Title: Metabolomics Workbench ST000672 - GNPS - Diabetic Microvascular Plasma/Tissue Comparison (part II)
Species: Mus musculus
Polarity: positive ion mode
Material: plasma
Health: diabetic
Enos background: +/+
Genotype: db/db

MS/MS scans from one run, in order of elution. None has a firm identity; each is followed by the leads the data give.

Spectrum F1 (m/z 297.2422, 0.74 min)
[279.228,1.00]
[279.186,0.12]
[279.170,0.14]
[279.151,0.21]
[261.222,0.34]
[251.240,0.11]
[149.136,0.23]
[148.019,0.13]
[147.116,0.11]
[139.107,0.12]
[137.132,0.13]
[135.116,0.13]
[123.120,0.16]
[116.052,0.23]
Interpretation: Precursor loses 2 H2O to 261.222. No formula scored well. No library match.

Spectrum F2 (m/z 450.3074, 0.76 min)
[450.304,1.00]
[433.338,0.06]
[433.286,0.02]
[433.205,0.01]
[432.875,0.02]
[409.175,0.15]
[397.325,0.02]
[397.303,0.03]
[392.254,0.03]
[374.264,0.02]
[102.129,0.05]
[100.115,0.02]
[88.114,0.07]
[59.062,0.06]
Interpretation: Ion formula probably C23H40N5O4+. This ion alone may not settle the call.

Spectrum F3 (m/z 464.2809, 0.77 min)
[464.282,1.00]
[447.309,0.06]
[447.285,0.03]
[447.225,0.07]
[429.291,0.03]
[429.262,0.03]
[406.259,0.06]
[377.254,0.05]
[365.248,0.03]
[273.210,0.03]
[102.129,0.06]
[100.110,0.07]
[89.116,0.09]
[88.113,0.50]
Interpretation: Fragments with one fitting formula: 102.129 C6H16N+, 88.113 C5H14N+. No formula scored well. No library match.

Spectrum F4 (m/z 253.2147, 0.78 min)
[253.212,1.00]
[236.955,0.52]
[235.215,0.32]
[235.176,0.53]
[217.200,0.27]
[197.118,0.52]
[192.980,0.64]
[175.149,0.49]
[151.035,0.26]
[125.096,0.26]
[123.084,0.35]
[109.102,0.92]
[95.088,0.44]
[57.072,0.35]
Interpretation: Fragments with one fitting formula: 109.102 C8H13+. No formula scored well. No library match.

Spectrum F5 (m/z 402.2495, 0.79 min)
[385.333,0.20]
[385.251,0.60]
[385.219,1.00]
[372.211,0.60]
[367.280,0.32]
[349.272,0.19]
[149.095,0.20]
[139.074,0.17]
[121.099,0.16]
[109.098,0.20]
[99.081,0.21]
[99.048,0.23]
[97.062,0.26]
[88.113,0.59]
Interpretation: Fragments with one fitting formula: 88.113 C5H14N+. No formula scored well. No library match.

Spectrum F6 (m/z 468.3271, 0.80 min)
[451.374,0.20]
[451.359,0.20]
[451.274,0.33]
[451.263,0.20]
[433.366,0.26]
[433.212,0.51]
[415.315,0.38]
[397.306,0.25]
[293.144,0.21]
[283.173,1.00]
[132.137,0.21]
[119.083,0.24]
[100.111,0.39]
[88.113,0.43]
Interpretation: Fragments with one fitting formula: 132.137 C7H18NO+, 100.111 C6H14N+, 88.113 C5H14N+. No formula scored well. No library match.

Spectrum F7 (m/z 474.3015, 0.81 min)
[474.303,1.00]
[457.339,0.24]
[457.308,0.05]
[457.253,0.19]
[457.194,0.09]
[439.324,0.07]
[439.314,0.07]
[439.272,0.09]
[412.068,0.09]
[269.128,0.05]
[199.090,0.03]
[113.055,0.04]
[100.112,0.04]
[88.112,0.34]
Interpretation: Fragments with one fitting formula: 100.112 C6H14N+, 88.112 C5H14N+. No formula scored well. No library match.

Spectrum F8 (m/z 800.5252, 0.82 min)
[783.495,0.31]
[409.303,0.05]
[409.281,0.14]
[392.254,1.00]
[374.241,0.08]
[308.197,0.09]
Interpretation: C42H70N7O8+; most likely C21H33N3O4 as [2M+NH4]+. No structure assigned. This ion alone may not settle the call.
Peak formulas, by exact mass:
  308.197 C16H26N3O3+
  374.241 C16H32N5O5+
  409.303 C18H41N4O6+
